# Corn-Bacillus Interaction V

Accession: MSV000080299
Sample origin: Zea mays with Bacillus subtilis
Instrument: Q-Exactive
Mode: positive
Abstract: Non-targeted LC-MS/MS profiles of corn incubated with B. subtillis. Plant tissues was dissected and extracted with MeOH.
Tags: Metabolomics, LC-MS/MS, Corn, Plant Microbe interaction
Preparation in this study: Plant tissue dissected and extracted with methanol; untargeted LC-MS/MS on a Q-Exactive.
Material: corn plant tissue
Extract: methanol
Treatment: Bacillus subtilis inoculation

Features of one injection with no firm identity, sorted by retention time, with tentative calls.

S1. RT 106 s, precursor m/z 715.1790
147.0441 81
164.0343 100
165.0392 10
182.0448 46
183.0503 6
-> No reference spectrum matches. Formula candidates: C24H35N4O21+ (86% of fragment height).

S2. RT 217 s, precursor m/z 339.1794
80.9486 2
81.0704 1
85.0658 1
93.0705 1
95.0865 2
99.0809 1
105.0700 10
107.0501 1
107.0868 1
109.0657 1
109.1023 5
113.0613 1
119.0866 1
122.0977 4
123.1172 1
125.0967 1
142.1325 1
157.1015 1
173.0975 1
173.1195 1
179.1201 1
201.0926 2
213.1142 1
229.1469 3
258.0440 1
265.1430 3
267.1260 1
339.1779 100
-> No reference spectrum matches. No formula scored well. By mass alone: 157.1015 C12H13+, 125.0967 C8H13O+, 123.1172 C9H15+, 105.0700 C8H9+, 99.0809 C6H11O+, 93.0705 C7H9+, 81.0704 C6H9+.

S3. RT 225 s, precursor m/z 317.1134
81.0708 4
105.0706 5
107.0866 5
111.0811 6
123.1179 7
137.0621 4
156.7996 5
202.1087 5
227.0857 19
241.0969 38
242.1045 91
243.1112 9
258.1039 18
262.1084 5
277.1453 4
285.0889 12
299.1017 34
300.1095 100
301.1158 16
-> Best ion formula, uncertain: C16H17N2O5+. Estimated probability 0.65.
Assigned peaks: 81.0708 C6H9+; 105.0706 C8H9+; 111.0811 C7H11O+; 241.0969 C14H13N2O2+ (loss of C2H4O3); 242.1045 C14H14N2O2+•; 262.1084 C14H16NO4+ (loss of C2HNO); 299.1017 C16H15N2O4+ (loss of H2O); 300.1095 C16H16N2O4+•
Structure candidates for C16H16N2O5 [M+H]+, most likely first: 35% COC(=O)c1c(C)nc(C)c(C(=O)OC)c1-c1ccc[n+]([O-])c1; 13% Streptoarylpyrazole A, COC(=O)C=Cc1ccc(-n2cc[n+]([O-])c(C)c2=O)c(OC)c1; 52% none of these

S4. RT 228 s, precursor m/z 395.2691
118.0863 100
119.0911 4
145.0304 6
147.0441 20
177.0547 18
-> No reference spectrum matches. Formula candidates: C25H35N2O2+ (49% of fragment height). If right, neutral C25H34N2O2, [M+H]+. Assuming C25H35N2O2+: fragment formulas: 147.0441 C9H7O2+, 118.0863 C5H12NO2+.

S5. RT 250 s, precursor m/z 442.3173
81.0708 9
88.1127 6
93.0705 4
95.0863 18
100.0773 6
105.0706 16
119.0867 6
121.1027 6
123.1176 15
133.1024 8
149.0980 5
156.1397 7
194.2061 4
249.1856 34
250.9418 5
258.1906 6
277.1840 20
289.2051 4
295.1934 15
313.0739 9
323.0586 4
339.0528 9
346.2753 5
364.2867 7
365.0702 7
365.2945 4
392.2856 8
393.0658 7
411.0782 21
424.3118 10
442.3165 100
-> The ion is C24H44NO6+. This scan alone may not settle the call.

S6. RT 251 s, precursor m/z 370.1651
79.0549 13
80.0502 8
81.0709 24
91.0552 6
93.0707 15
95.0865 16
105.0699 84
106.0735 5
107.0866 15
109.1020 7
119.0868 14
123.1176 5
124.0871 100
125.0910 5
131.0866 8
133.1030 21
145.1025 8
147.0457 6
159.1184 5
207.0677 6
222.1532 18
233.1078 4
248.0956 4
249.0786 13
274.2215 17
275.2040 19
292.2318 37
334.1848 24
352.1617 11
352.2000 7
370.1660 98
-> Best ion formula, uncertain: C21H24NO5+.

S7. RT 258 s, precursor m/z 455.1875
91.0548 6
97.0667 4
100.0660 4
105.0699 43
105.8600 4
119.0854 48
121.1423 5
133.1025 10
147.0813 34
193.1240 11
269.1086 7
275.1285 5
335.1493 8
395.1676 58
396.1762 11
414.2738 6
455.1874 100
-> C20H32NaO10+; most likely C20H32O10 as [M+Na]+. No structure assigned. Estimated probability 0.83.
Assigned peaks: 91.0548 C7H7+; 105.0699 C8H9+; 119.0854 C9H11+; 147.0813 C10H11O+; 335.1493 C18H23O6+ (loss of C2H9NaO4); 395.1676 C18H28NaO8+ (loss of C2H4O2); 455.1874 C20H32NaO10+ precursor

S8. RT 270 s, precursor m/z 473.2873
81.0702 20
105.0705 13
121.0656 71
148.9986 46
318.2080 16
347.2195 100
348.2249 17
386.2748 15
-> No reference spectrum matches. No formula scored well. By mass alone: 105.0705 C8H9+, 81.0702 C6H9+.

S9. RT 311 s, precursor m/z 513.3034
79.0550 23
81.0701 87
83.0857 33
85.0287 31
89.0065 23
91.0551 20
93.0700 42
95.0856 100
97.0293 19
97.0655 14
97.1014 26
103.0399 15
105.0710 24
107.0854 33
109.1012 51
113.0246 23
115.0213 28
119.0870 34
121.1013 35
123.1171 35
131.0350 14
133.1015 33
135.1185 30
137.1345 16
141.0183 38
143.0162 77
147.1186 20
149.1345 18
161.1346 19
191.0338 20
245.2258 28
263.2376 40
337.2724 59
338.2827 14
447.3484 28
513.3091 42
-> Tentatively CCCCCCCCC=CCCCCCCCC(=O)OCC(O)COC(=O)CC(O)(CC(=O)O)C(=O)O or a related isomer (C27H46O10, [M+H-H2O]+). Likely class: Fatty Acyls. Estimated probability 0.50.
Assigned peaks: 79.0550 C6H7+; 81.0701 C6H9+; 83.0857 C6H11+; 85.0287 C4H5O2+; 91.0551 C7H7+; 93.0700 C7H9+; 95.0856 C7H11+; 97.0293 C5H5O2+; 97.0655 C6H9O+; 97.1014 C7H13+; 103.0399 C4H7O3+; 107.0854 C8H11+; 109.1012 C8H13+; 121.1013 C9H13+; 123.1171 C9H15+; 133.1015 C10H13+; 141.0183 C6H5O4+; 191.0338 C10H7O4+; 245.2258 C18H29+; 263.2376 C18H31O+; 337.2724 C21H37O3+ (loss of C6H8O6); 513.3091 C27H45O9+ precursor

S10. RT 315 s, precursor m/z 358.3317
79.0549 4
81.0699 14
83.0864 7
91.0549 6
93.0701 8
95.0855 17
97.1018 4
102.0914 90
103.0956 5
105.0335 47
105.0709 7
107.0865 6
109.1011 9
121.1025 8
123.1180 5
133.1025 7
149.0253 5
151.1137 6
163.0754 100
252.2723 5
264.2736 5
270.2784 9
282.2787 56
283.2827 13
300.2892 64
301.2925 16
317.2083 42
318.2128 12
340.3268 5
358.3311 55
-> C21H44NO3+; most likely C21H43NO3 as [M+H]+. No structure assigned. Estimated probability 0.78.
Assigned peaks: 79.0549 C6H7+; 81.0699 C6H9+; 83.0864 C6H11+; 91.0549 C7H7+; 93.0701 C7H9+; 95.0855 C7H11+; 97.1018 C7H13+; 102.0914 C5H12NO+; 105.0709 C8H9+; 107.0865 C8H11+; 109.1011 C8H13+; 270.2784 C17H36NO+ (loss of C4H8O2); 282.2787 C18H36NO+ (loss of C3H8O2); 300.2892 C18H38NO2+ (loss of C3H6O); 358.3311 C21H44NO3+ precursor

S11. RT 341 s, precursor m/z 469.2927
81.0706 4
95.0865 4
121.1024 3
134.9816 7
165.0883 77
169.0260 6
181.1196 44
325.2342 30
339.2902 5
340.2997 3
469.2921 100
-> Best ion formula, uncertain: C22H46O8P+. Another ion of the same compound would help confirm this.

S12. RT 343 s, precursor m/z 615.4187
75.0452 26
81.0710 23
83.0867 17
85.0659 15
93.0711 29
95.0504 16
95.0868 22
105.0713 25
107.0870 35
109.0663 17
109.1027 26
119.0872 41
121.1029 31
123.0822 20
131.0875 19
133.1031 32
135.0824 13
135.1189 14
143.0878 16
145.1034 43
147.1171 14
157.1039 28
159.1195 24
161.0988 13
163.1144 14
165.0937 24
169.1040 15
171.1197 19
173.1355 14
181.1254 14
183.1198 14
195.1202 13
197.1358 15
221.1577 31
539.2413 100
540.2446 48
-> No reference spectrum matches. No formula scored well. By mass alone: 147.1171 C11H15+.

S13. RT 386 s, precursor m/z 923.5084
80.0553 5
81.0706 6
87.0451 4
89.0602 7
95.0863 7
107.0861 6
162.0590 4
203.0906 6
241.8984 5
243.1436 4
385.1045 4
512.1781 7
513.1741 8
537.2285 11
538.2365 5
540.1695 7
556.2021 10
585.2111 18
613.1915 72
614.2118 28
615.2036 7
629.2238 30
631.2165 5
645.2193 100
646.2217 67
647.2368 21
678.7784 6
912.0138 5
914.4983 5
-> Best ion formula, uncertain: C55H72KN4O6+. Another ion of the same compound would help confirm this.

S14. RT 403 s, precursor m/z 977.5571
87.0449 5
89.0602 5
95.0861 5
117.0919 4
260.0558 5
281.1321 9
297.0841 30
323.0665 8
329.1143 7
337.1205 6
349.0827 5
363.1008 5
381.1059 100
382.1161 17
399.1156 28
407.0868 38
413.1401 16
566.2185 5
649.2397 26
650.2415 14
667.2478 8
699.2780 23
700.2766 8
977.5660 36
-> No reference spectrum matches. No formula scored well. By mass alone: 95.0861 C7H11+, 89.0602 C4H9O2+.

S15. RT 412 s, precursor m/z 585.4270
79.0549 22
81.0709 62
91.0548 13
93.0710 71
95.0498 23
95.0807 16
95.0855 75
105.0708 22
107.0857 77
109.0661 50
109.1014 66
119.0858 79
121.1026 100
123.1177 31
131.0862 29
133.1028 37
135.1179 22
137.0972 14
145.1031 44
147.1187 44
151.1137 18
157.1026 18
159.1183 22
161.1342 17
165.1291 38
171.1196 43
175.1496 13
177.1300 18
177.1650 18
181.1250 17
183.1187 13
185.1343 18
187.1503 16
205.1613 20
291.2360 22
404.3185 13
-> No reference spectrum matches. No formula scored well. By mass alone: 131.0862 C10H11+, 119.0858 C9H11+, 109.1014 C8H13+, 107.0857 C8H11+, 95.0855 C7H11+, 95.0498 C6H7O+, 91.0548 C7H7+, 79.0549 C6H7+.

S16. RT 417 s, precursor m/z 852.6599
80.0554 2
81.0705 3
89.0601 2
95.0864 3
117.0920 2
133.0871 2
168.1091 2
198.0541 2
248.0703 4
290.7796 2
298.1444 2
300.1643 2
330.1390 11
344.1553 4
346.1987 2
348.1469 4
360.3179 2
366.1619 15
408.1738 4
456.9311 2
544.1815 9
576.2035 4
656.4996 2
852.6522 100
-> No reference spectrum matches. No formula scored well. By mass alone: 89.0601 C4H9O2+, 81.0705 C6H9+.
